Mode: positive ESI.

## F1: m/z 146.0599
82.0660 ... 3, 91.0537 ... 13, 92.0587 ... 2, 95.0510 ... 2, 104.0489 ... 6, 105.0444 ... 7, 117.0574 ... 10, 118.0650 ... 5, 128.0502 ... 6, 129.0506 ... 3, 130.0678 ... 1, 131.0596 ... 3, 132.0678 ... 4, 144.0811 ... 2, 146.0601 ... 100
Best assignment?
Composition C9H8NO+; not identified further. Likely class: Quinolines and derivatives. A better scan would help confirm this. Retention 1.1 min.
Annotated peaks: m/z 146.0601 C9H8NO+ precursor; m/z 128.0502 C9H6N+; m/z 118.0650 C8H8N+; m/z 117.0574 C8H7N+•; m/z 104.0489 C7H6N+; m/z 91.0537 C7H7+

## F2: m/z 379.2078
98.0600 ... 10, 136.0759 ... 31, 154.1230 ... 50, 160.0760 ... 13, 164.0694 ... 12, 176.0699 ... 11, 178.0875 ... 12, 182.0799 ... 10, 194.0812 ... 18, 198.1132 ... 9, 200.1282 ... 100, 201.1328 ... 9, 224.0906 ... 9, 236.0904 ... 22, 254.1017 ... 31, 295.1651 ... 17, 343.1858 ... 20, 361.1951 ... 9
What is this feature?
Mass differences fit 2 H2O to 343.1858. Fragments with one fitting formula: 154.1230 C9H16NO+, 136.0759 C8H10NO+, 98.0600 C5H8NO+. Retention 1.2 min.

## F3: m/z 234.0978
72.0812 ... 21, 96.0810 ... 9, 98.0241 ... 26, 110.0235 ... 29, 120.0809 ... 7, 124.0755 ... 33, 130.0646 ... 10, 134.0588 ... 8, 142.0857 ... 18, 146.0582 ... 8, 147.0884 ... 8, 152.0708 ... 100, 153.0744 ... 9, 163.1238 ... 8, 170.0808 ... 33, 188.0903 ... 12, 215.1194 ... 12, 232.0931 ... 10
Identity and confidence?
[M+H]+ of C9H15NO6; best candidate, uncertain: CC(C)C(NC(=O)C(O)CC(=O)O)C(=O)O. Likely class: Carboxylic acids and derivatives. Retention 1.2 min.
Annotated peaks: m/z 170.0808 C8H12NO3+; m/z 152.0708 C8H10NO2+; m/z 142.0857 C7H12NO2+; m/z 124.0755 C7H10NO+; m/z 120.0809 C8H10N+; m/z 110.0235 C5H4NO2+; m/z 98.0241 C4H4NO2+; m/z 96.0810 C6H10N+; m/z 72.0812 C4H10N+
Ranked candidates for C9H15NO6 [M+H]+: CC(C)C(NC(=O)C(O)CC(=O)O)C(=O)O, p=64%; CC(C)C(O)C1(C(=O)O)NC(=O)C(O)C1O, p=5%; CC(C)C(NC(=O)CC(O)C(=O)O)C(=O)O, p=4%; something else, p=27%

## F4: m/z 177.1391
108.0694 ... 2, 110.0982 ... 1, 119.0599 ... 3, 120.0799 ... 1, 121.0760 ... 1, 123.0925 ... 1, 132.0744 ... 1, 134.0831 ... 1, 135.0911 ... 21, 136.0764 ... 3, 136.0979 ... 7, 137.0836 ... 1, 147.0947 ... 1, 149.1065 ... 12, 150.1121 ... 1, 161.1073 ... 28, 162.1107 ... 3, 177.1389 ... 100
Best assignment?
Ion C11H17N2+, likely [M+H]+ of C11H16N2; structure open. Retention 1.2 min.
Annotated peaks: m/z 177.1389 C11H17N2+ precursor; m/z 161.1073 C10H13N2+; m/z 149.1065 C9H13N2+; m/z 135.0911 C8H11N2+; m/z 123.0925 C7H11N2+; m/z 121.0760 C7H9N2+; m/z 120.0799 C8H10N+; m/z 119.0599 C7H7N2+

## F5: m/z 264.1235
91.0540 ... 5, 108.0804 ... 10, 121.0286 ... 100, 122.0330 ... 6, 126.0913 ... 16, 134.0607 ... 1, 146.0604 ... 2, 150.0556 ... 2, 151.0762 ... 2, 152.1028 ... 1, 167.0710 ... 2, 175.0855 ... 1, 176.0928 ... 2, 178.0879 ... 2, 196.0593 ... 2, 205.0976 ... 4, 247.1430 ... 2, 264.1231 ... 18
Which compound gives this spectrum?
Ion C14H18NO4+, likely [M+H]+ of C14H17NO4; structure open. Retention 1.2 min.
Annotated peaks: m/z 264.1231 C14H18NO4+ precursor; m/z 126.0913 C7H12NO+; m/z 121.0286 C7H5O2+; m/z 108.0804 C7H10N+; m/z 91.0540 C7H7+

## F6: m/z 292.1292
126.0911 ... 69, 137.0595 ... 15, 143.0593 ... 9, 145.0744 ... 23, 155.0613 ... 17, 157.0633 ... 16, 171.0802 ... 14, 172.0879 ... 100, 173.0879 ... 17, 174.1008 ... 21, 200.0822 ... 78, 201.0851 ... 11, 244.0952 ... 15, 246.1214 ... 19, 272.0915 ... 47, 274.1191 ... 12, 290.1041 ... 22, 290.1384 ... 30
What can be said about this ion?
Ion C14H18N3O4+, likely [M+H]+ of C14H17N3O4; structure open. Retention 1.3 min.
Annotated peaks: m/z 274.1191 C14H16N3O3+; m/z 200.0822 C11H10N3O+; m/z 172.0879 C10H10N3+; m/z 171.0802 C12H11O+; m/z 157.0633 C9H7N3+•; m/z 155.0613 C10H7N2+; m/z 137.0595 C8H9O2+; m/z 126.0911 C7H12NO+
Ranked candidates for C14H17N3O4 [M+H]+: Semicorrin chiral ligand 1, COC(=O)C1CCC(C(C#N)=C2CCC(C(=O)OC)N2)=N1, p=11%; CC1=NC(C(=O)OCC(O)CO)Cc2c1[nH]c1cc[nH]c21 (in silico), p=6%; COC(=O)C(NC(C)=O)C(O)c1cc(C)c2[nH]ncc2c1 (in silico), p=3%; something else, p=80%

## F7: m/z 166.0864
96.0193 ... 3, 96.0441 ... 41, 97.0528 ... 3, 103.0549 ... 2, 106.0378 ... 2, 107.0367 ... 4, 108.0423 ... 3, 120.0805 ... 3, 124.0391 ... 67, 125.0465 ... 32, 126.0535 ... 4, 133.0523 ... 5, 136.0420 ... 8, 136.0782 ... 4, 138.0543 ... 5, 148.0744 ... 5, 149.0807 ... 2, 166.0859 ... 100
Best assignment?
Ion C9H12NO2+, likely [M+H]+ of C9H11NO2; structure open. Retention 1.3 min.
Annotated peaks: m/z 166.0859 C9H12NO2+ precursor; m/z 138.0543 C7H8NO2+; m/z 125.0465 C6H7NO2+•; m/z 124.0391 C6H6NO2+; m/z 120.0805 C8H10N+; m/z 96.0441 C5H6NO+

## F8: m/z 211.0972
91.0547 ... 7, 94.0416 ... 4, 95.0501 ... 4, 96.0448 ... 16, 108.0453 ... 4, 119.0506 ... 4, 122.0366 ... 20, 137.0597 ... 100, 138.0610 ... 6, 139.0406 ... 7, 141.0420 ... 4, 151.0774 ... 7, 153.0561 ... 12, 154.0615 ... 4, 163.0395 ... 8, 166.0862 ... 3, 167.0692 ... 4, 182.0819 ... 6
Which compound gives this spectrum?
Best ion formula, uncertain: C11H15O4+. This spectrum alone may not be enough to confirm it. Retention 1.3 min.
Annotated peaks: m/z 163.0395 C9H7O3+; m/z 137.0597 C8H9O2+; m/z 122.0366 C7H6O2+•; m/z 91.0547 C7H7+
Ranked candidates for C11H14O4 [M+H]+: COC(=O)CCc1ccc(O)c(OC)c1, p=31%; something else, p=69%

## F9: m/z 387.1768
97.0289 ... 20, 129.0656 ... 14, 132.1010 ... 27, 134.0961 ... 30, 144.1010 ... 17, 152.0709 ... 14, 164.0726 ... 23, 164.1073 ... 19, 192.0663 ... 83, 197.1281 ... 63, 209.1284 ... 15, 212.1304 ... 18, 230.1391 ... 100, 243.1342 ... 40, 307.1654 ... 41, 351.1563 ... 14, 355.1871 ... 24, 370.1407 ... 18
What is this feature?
Mass differences fit 2 H2O to 351.1563. Fragments with one fitting formula: 164.1073 C10H14NO+, 152.0709 C8H10NO2+, 134.0961 C9H12N+, 129.0656 C5H9N2O2+, 97.0289 C5H5O2+. Formula candidates: C17H27N2O8+ 0.42. Retention 1.3 min.

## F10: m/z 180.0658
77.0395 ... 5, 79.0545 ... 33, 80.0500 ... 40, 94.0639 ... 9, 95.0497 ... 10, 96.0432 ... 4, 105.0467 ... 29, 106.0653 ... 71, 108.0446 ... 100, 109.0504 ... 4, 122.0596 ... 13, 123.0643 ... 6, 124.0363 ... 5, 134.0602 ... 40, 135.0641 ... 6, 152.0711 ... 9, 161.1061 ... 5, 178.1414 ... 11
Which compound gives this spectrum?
Ion C9H10NO3+, likely [M+H]+ of C9H9NO3; structure open. Retention 1.4 min.
Annotated peaks: m/z 152.0711 C8H10NO2+; m/z 134.0602 C8H8NO+; m/z 122.0596 C7H8NO+; m/z 108.0446 C6H6NO+; m/z 106.0653 C7H8N+; m/z 95.0497 C6H7O+; m/z 80.0500 C5H6N+; m/z 79.0545 C6H7+; m/z 77.0395 C6H5+
Ranked candidates for C9H9NO3 [M+H]+: CC1C(=O)OCc2ccc(C=O)n21, p=18%; something else, p=82%

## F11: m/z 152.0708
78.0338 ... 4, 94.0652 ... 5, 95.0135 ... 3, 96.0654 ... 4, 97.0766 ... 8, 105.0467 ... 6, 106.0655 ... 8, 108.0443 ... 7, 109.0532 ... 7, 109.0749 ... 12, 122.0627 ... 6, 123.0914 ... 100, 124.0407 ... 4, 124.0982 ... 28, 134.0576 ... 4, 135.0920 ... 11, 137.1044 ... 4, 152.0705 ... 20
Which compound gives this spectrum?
Composition C8H10NO2+; not identified further. Much of the strong signal is not assigned to this ion. Retention 1.4 min.

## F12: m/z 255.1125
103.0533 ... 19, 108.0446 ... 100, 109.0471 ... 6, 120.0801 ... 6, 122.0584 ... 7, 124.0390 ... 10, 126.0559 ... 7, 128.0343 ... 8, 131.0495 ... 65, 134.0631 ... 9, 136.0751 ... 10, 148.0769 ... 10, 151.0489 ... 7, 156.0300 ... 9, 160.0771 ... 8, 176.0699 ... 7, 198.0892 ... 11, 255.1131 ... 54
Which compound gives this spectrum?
Fragments with one fitting formula: 124.0390 C6H6NO2+, 108.0446 C6H6NO+. Formula candidates: C15H15N2O2+ 0.46. Retention 1.4 min.

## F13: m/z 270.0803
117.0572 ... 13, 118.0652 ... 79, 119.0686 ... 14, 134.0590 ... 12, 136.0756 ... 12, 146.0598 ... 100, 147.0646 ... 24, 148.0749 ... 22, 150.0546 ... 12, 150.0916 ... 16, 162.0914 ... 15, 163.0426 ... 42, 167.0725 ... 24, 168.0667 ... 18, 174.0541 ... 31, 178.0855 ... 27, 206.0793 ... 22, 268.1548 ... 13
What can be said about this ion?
Fragments with one fitting formula: 150.0916 C9H12NO+, 136.0756 C8H10NO+, 118.0652 C8H8N+. Formula candidates: C12H16NO4S+ 0.11. Retention 1.4 min.

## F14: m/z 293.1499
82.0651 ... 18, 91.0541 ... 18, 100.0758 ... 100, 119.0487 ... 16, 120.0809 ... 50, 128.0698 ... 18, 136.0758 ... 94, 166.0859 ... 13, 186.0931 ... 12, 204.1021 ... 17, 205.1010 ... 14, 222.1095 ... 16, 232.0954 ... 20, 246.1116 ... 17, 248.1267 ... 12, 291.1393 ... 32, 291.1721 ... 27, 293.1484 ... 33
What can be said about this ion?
Ion C15H21N2O4+, likely [M+H]+ of C15H20N2O4; structure open. Likely class: Carboxylic acids and derivatives. Retention 1.5 min.
Annotated peaks: m/z 293.1484 C15H21N2O4+ precursor; m/z 246.1116 C14H16NO3+; m/z 204.1021 C12H14NO2+; m/z 166.0859 C9H12NO2+; m/z 136.0758 C8H10NO+; m/z 128.0698 C6H10NO2+; m/z 120.0809 C8H10N+; m/z 119.0487 C8H7O+; m/z 100.0758 C5H10NO+; m/z 91.0541 C7H7+; m/z 82.0651 C5H8N+

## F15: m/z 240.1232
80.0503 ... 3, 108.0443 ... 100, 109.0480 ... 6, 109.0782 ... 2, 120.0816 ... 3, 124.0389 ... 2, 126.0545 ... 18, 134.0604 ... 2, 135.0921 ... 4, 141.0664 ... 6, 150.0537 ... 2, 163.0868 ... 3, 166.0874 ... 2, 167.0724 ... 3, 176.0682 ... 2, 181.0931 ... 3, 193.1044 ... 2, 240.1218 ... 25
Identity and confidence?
Best ion formula, uncertain: C12H18NO4+. This spectrum alone may not be enough to confirm it. Retention 1.5 min.
Annotated peaks: m/z 240.1218 C12H18NO4+ precursor; m/z 126.0545 C6H8NO2+; m/z 108.0443 C6H6NO+

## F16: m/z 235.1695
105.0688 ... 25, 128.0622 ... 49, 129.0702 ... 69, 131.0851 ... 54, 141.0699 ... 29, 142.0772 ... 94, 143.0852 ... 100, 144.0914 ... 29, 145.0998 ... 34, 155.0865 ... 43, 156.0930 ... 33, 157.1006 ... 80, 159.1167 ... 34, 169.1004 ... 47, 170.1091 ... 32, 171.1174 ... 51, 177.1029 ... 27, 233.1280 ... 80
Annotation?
Ion C15H23O2+, likely [M+H]+ of C15H22O2; structure open. Retention 1.5 min.
Annotated peaks: m/z 171.1174 C13H15+; m/z 170.1091 C13H14+•; m/z 169.1004 C13H13+; m/z 159.1167 C12H15+; m/z 157.1006 C12H13+; m/z 156.0930 C12H12+•; m/z 155.0865 C12H11+; m/z 131.0851 C10H11+; m/z 129.0702 C10H9+; m/z 128.0622 C10H8+•

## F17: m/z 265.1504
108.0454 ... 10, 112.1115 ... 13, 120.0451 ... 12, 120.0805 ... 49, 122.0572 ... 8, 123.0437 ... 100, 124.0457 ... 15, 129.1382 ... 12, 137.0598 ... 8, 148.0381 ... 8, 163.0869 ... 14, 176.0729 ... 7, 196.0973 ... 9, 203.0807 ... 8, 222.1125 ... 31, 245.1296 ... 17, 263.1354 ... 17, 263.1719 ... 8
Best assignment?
Fragments with one fitting formula: 129.1382 C7H17N2+. Retention 1.6 min.

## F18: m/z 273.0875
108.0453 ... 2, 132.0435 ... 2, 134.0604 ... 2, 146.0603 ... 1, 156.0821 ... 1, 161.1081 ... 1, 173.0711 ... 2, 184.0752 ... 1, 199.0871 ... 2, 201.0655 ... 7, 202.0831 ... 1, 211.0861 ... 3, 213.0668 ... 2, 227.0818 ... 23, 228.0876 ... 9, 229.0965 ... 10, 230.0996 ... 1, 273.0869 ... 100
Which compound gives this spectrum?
Ion C14H13N2O4+, likely [M+H]+ of C14H12N2O4; structure open. Retention 1.7 min.
Annotated peaks: m/z 273.0869 C14H13N2O4+ precursor; m/z 229.0965 C13H13N2O2+; m/z 227.0818 C13H11N2O2+; m/z 213.0668 C12H9N2O2+; m/z 211.0861 C13H11N2O+; m/z 201.0655 C11H9N2O2+; m/z 199.0871 C12H11N2O+; m/z 184.0752 C12H10NO+; m/z 173.0711 C10H9N2O+; m/z 146.0603 C9H8NO+; m/z 134.0604 C8H8NO+; m/z 132.0435 C8H6NO+; m/z 108.0453 C6H6NO+

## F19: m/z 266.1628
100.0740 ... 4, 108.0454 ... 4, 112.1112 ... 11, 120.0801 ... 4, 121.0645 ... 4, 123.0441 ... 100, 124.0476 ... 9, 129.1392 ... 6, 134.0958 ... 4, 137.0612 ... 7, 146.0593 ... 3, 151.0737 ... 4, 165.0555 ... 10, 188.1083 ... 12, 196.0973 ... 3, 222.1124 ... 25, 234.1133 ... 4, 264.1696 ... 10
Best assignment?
Fragments with one fitting formula: 129.1392 C7H17N2+. Retention 1.7 min.

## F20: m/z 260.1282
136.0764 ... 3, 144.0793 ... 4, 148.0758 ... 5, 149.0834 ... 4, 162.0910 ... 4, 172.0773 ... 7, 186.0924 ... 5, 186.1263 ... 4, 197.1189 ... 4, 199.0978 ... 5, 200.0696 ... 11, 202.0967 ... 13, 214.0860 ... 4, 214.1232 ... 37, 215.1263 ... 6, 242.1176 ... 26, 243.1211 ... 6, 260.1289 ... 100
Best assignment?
Ion C15H18NO3+, likely [M+H]+ of C15H17NO3; structure open. A better scan would help confirm this. Retention 1.7 min.
Annotated peaks: m/z 260.1289 C15H18NO3+ precursor; m/z 242.1176 C15H16NO2+; m/z 214.1232 C14H16NO+; m/z 214.0860 C13H12NO2+; m/z 186.0924 C12H12NO+; m/z 162.0910 C10H12NO+; m/z 149.0834 C9H11NO+•; m/z 148.0758 C9H10NO+; m/z 136.0764 C8H10NO+

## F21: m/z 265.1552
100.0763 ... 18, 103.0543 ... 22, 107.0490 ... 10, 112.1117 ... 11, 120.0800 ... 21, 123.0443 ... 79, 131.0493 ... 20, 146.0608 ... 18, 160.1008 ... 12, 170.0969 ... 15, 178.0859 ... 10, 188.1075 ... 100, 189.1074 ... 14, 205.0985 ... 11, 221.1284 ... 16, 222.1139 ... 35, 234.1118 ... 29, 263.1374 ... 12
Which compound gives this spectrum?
Likely 2-[4-(methylamino)butanoylamino]-3-phenylpropanoic acid, CNCCCC(=O)NC(Cc1ccccc1)C(=O)O (C14H20N2O3, [M+H]+). Likely class: Carboxylic acids and derivatives. Retention 1.8 min.
Annotated peaks: m/z 234.1118 C13H16NO3+; m/z 221.1284 C12H17N2O2+; m/z 188.1075 C12H14NO+; m/z 178.0859 C10H12NO2+; m/z 170.0969 C12H12N+; m/z 146.0608 C9H8NO+; m/z 131.0493 C9H7O+; m/z 123.0443 C7H7O2+; m/z 120.0800 C8H10N+ phenylalanine immonium; m/z 112.1117 C7H14N+; m/z 107.0490 C7H7O+; m/z 103.0543 C8H7+; m/z 100.0763 C5H10NO+
Ranked candidates for C14H20N2O3 [M+H]+: 2-[4-(methylamino)butanoylamino]-3-phenylpropanoic acid, CNCCCC(=O)NC(Cc1ccccc1)C(=O)O, p=70%; something else, p=30%

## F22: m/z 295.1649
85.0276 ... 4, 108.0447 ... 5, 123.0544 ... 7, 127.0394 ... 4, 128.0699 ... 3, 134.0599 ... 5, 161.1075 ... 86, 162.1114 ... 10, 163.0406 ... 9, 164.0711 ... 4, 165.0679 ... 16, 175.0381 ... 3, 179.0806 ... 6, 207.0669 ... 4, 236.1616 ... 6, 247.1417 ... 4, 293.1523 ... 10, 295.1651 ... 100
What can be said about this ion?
Fragments with one fitting formula: 161.1075 C10H13N2+, 108.0447 C6H6NO+. Formula candidates: C15H23N2O4+ 0.15. Retention 1.9 min.

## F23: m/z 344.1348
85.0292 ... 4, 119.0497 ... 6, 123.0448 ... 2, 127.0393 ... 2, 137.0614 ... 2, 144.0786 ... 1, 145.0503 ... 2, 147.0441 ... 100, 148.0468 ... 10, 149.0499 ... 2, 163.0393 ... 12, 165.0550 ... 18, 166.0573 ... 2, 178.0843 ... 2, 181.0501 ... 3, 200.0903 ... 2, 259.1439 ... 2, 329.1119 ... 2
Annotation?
[M+NH4]+ of C15H18O8; a weak lead is Coumaroyl Hexoside, O=C(C=Cc1ccc(O)cc1)OC1OC(CO)C(O)C(O)C1O or something close to it. Likely class: Cinnamic acids and derivatives. Retention 1.9 min.
Annotated peaks: m/z 165.0550 C9H9O3+; m/z 163.0393 C9H7O3+; m/z 147.0441 C9H7O2+; m/z 119.0497 C8H7O+; m/z 85.0292 C4H5O2+
Ranked candidates for C15H18O8 [M+NH4]+: Coumaroyl Hexoside, O=C(C=Cc1ccc(O)cc1)OC1OC(CO)C(O)C(O)C1O, p=56%; O=C(C=Cc1ccccc1O)OC1OC(CO)C(O)C(O)C1O, p=5%; O=C(C=Cc1ccc(O)cc1)OCC1OC(O)C(O)C(O)C1O, p=4%; O=C(O)C=Cc1ccc(OC2OC(CO)C(O)C(O)C2O)cc1, p=4%; something else, p=31%

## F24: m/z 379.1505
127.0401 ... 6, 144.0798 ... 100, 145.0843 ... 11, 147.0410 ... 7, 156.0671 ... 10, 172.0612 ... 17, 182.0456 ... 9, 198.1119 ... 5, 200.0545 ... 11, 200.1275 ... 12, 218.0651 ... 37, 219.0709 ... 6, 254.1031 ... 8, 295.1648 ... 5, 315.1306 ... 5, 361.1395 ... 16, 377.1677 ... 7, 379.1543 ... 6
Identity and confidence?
Ion C18H23N2O7+, likely [M+H]+ of C18H22N2O7; structure open. Retention 2.0 min.

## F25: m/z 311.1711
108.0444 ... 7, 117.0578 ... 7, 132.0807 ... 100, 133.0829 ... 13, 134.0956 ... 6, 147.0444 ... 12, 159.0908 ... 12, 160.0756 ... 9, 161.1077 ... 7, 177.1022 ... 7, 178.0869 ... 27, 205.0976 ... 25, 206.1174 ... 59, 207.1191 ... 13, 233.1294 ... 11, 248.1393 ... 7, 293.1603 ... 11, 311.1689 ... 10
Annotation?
Mass differences fit H2O to 293.1603. Formula candidates: C14H23N4O4+ 0.61. If right, neutral C14H22N4O4, [M+H]+. Assuming C14H23N4O4+: peaks explained: 293.1603 C14H21N4O3+, 248.1393 C13H18N3O2+, 233.1294 C13H17N2O2+, 206.1174 C12H16NO2+, 205.0976 C11H13N2O2+, 178.0869 C10H12NO2+, 177.1022 C10H13N2O+, 161.1077 C10H13N2+, 160.0756 C10H10NO+, 159.0908 C10H11N2+, 147.0444 C9H7O2+, 134.0956 C9H12N+, 132.0807 C9H10N+, 108.0444 C6H6NO+. Retention 2.0 min.

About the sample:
Source given for the study: food metagenome
MS platform: maXis
Material: paprika_ground
Extract: ethanol-water (19:1)
Setting: solid material, frozen
Food category: food_source_plant
Method: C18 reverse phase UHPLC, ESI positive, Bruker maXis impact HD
Title: GFOP - Food - Beverage - Data set 1
Keywords: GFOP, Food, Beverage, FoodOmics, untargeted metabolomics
